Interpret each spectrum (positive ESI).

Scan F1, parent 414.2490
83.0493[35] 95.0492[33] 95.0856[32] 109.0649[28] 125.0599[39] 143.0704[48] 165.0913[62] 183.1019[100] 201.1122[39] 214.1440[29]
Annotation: Small ions: 125.0599 C7H9O2+, 95.0856 C7H11+, 83.0493 C5H7O+. Retention 6.9 min.

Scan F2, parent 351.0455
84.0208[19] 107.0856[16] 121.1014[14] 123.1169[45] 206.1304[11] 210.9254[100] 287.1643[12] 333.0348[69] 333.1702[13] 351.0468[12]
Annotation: Small ions: 123.1169 C9H15+, 121.1014 C9H13+, 107.0856 C8H11+. Retention 6.9 min.

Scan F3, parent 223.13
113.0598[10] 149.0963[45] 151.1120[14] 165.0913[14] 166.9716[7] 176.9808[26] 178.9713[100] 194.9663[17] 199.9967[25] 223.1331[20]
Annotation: Small ions: 151.1120 C10H15O+, 149.0963 C10H13O+. Retention 7.0 min.

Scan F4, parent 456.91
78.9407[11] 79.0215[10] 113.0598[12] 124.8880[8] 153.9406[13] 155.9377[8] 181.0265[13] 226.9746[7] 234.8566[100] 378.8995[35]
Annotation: Likely inorganic or metal-containing ion. Confidence 0.80. Retention 7.0 min.

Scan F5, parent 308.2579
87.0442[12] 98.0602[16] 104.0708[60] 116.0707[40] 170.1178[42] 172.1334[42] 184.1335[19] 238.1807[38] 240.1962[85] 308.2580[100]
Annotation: Small ions: 116.0707 C5H10NO2+, 104.0708 C4H10NO2+, 98.0602 C5H8NO+, 87.0442 C4H7O2+. Retention 7.0 min.

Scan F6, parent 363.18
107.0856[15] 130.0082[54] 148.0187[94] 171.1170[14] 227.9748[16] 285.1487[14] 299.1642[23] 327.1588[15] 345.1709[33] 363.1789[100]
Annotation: Small ions: 171.1170 C13H15+, 107.0856 C8H11+. Retention 7.0 min.

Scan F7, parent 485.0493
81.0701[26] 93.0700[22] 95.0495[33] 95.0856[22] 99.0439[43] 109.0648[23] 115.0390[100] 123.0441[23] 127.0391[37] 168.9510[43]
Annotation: Small ions: 115.0390 C5H7O3+, 95.0856 C7H11+, 95.0495 C6H7O+, 93.0700 C7H9+, 81.0701 C6H9+. Retention 7.0 min.

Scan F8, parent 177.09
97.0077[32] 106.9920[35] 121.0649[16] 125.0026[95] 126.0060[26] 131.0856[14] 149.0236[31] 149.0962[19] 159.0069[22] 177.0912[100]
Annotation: Small ions: 131.0856 C10H11+. Retention 7.0 min.

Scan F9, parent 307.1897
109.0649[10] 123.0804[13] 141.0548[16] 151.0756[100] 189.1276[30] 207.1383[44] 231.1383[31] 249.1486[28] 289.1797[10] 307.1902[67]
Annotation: Unassigned. Retention 7.1 min.

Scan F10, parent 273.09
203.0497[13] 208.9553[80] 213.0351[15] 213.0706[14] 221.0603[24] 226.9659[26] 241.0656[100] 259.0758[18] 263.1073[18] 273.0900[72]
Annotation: Not annotated. Retention 7.1 min.

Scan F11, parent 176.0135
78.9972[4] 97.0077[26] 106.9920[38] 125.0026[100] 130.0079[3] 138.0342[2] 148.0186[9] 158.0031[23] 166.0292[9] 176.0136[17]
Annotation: Unknown. Retention 7.1 min.

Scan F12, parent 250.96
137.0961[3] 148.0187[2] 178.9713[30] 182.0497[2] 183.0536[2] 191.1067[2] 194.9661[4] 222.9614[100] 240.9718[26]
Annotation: Likely inorganic or metal-containing ion. Confidence 0.80. Retention 7.1 min.

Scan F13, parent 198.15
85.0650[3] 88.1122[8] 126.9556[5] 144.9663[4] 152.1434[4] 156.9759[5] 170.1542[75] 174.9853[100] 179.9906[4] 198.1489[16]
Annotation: Small ions: 88.1122 C5H14N+. Retention 7.1 min.

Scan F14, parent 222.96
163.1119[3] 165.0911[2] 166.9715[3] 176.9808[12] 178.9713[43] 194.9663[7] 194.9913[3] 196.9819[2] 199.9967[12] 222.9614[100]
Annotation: Likely inorganic or metal-containing ion. This scan alone may not settle the call. Confidence 0.78. Retention 7.2 min.

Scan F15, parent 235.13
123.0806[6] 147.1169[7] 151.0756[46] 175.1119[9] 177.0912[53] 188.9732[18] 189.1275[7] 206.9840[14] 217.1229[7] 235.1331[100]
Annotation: Small ions: 123.0806 C8H11O+. Retention 7.2 min.

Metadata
Species named by the depositors: Pseudonitzschia
MS platform: Q-Exactive
Material: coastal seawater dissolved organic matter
Extract: unfiltered
Setting: coastal seawater site
Project: Pseudonitzschia Metabolomes
Repository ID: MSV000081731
